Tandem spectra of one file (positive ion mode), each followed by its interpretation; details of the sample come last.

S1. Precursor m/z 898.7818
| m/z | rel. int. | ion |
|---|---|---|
| 881.880 | 999 |  |
| 601.614 | 612 |  |
| 599.647 | 450 | C43H83+ |
| 863.881 | 61 |  |
| 603.611 | 44 |  |
Interpretation: Ion formula probably C57H104NO6+. Eluted at 27.3 min.

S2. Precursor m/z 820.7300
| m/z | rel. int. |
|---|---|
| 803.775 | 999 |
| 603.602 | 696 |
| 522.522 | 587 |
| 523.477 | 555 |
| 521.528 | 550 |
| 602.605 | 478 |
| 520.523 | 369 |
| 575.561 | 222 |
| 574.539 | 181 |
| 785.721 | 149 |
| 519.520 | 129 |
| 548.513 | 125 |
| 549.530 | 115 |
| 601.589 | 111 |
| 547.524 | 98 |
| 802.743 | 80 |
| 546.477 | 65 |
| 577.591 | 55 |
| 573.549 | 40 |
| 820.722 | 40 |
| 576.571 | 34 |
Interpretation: Ion formula probably C51H96NO6+. The selected precursor is its M+2 isotope peak. Eluted at 26.7 min.

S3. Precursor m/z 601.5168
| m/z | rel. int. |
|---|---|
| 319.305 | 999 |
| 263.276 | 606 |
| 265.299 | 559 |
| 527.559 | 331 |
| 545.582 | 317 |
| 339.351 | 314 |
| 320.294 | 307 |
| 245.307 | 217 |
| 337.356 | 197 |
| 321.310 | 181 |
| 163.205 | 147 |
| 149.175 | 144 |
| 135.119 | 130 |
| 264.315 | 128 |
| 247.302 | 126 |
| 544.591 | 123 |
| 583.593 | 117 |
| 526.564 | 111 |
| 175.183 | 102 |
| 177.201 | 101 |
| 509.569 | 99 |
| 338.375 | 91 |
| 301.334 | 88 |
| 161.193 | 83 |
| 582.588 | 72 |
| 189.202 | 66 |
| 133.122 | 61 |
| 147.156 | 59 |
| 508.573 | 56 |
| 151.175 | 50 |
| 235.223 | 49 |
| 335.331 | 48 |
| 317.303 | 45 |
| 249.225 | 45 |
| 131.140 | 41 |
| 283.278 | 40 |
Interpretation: Ion formula probably C39H69O4+. Eluted at 27.3 min.

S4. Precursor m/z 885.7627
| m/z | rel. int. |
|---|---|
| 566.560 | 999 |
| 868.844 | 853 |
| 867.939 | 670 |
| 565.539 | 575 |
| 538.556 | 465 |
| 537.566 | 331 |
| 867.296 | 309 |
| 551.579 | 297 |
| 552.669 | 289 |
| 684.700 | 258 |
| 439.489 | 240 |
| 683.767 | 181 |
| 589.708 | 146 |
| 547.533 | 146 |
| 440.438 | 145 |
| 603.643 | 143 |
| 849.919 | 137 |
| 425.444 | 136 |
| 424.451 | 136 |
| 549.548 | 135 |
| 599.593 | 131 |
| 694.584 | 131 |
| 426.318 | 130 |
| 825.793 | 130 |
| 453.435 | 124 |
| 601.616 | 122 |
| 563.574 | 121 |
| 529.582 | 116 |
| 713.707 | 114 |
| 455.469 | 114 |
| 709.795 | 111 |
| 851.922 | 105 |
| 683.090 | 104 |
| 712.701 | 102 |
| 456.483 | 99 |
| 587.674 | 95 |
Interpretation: Ion formula probably C55H101N2O6+. This ion alone may not settle the call. Eluted at 26.8 min.

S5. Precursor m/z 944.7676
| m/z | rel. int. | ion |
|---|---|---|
| 599.556 | 999 | C44H71+ |
| 927.822 | 619 |  |
| 623.556 | 367 | C46H71+ |
| 647.548 | 280 | C40H73NO5+• |
| 597.585 | 110 | C41H75NO+• |
| 337.303 | 68 |  |
| 625.557 | 58 |  |
| 909.785 | 51 |  |
| 601.528 | 46 |  |
| 649.559 | 34 |  |
| 311.266 | 33 |  |
Interpretation: The ion is C61H102NO6+. Likely class: Glycerolipids. A better scan would help confirm this. Eluted at 26.5 min.

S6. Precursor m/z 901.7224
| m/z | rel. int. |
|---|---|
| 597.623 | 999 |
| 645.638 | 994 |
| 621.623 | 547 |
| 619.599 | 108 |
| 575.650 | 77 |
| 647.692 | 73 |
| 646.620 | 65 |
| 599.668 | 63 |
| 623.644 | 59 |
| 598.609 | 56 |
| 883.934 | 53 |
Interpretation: The ion is C57H98NaO6+. A better scan would help confirm this. Eluted at 27.2 min.

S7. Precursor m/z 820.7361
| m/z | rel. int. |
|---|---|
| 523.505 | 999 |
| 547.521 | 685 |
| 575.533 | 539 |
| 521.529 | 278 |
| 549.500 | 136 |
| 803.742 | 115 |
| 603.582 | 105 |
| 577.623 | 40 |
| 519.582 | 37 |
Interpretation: The ion is C51H98NO6+. A better scan would help confirm this. Eluted at 27.3 min.

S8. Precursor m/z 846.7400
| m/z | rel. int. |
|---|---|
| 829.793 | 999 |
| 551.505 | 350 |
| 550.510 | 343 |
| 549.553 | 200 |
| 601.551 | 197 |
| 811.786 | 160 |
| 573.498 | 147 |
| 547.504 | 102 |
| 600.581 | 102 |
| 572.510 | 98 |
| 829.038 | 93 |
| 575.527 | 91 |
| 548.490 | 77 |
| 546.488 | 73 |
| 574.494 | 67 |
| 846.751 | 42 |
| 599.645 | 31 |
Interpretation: Ion formula probably C53H98NO6+. The selected precursor is its M+2 isotope peak. Eluted at 26.9 min.

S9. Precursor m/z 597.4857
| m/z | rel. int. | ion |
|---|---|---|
| 597.487 | 999 | precursor |
| 95.085 | 401 | C7H11+ |
| 121.101 | 305 | C9H13+ |
| 93.069 | 268 | C7H9+ |
| 109.101 | 242 | C8H13+ |
| 107.085 | 227 | C8H11+ |
| 135.117 | 224 | C10H15+ |
| 261.221 | 178 | C18H29O+ |
| 133.101 | 157 | C10H13+ |
| 123.117 | 149 | C9H15+ |
| 161.132 | 137 | C12H17+ |
| 149.132 | 136 | C11H17+ |
| 147.117 | 127 | C11H15+ |
| 163.148 | 124 | C12H19+ |
| 263.237 | 121 | C18H31O+ |
| 337.273 | 121 | C21H37O3+ |
| 119.085 | 111 | C9H11+ |
| 105.070 | 99 | C8H9+ |
| 91.054 | 94 | C7H7+ |
| 175.148 | 91 | C13H19+ |
| 243.210 | 80 | C18H27+ |
| 173.132 | 77 | C13H17+ |
| 131.085 | 76 | C10H11+ |
| 145.101 | 76 | C11H13+ |
| 137.132 | 71 | C10H17+ |
| 159.117 | 68 | C12H15+ |
| 541.461 | 56 | C36H61O3+ (C3H4O lost) |
| 523.450 | 52 | C36H59O2+ (C3H6O2 lost) |
| 245.226 | 49 | C18H29+ |
| 187.148 | 44 | C14H19+ |
| 97.101 | 43 | C7H13+ |
| 317.248 | 39 | C21H33O2+ |
| 189.163 | 39 | C14H21+ |
| 177.163 | 36 | C13H21+ |
| 117.070 | 33 | C9H9+ |
| 151.148 | 30 | C11H19+ |
Interpretation: Ion formula probably C39H65O4+. Eluted at 27.0 min.

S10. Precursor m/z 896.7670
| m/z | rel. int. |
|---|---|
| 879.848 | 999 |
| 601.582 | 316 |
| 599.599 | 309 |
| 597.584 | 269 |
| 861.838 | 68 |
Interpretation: Ion formula probably C57H102NO6+. Much of the strong signal is not assigned to this ion. Eluted at 27.0 min.

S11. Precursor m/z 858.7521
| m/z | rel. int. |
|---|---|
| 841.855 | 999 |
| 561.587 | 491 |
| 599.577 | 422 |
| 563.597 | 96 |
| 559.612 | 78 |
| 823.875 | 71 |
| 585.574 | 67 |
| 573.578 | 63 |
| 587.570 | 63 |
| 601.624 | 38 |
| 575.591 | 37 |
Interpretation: Ion formula probably C54H100NO6+. A better scan would help confirm this. Much of the strong signal is not assigned to this ion. Eluted at 27.1 min.

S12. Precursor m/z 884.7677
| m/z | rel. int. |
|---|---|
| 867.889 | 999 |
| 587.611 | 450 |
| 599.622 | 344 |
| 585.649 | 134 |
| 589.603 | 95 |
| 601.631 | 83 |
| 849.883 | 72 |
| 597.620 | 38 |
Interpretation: Ion formula probably C56H102NO6+. Much of the strong signal is not assigned to this ion. Eluted at 27.1 min.

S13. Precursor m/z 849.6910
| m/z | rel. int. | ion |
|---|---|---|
| 569.583 | 999 | C37H77O3+ |
| 621.626 | 702 |  |
| 547.593 | 87 |  |
| 595.607 | 86 |  |
| 599.642 | 48 |  |
| 567.605 | 42 | C38H79O2+ |
| 570.546 | 40 |  |
| 622.522 | 35 |  |
Interpretation: Ion formula probably C53H94NaO6+. Eluted at 26.8 min.

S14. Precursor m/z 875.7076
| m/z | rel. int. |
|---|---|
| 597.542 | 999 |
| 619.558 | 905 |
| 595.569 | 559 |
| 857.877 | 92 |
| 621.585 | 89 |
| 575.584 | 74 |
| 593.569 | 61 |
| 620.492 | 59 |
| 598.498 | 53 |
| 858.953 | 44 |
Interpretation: The ion is C55H96NaO6+. A better scan would help confirm this. Eluted at 27.0 min.

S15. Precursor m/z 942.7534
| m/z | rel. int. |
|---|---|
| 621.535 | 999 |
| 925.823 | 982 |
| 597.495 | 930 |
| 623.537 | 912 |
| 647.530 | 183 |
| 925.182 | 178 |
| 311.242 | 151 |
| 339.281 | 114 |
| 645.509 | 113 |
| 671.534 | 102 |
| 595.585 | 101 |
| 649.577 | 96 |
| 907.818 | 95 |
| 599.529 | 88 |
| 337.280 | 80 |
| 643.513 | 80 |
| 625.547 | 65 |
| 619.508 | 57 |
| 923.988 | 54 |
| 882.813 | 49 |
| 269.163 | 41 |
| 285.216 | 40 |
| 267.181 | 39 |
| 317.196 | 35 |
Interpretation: Ion formula probably C61H100NO6+. Eluted at 26.3 min.

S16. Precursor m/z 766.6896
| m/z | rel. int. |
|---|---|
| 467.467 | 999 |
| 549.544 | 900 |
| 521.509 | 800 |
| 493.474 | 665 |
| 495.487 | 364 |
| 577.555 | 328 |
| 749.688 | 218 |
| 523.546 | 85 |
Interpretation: Ion formula probably C47H92NO6+. Eluted at 26.6 min.

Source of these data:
Species: Homo sapiens
Mass spectrometer: LTQ Velos ETD
Material: blood plasma
Clinical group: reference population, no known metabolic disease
Method: LC-MS/MS lipidomics positive mode
Dataset: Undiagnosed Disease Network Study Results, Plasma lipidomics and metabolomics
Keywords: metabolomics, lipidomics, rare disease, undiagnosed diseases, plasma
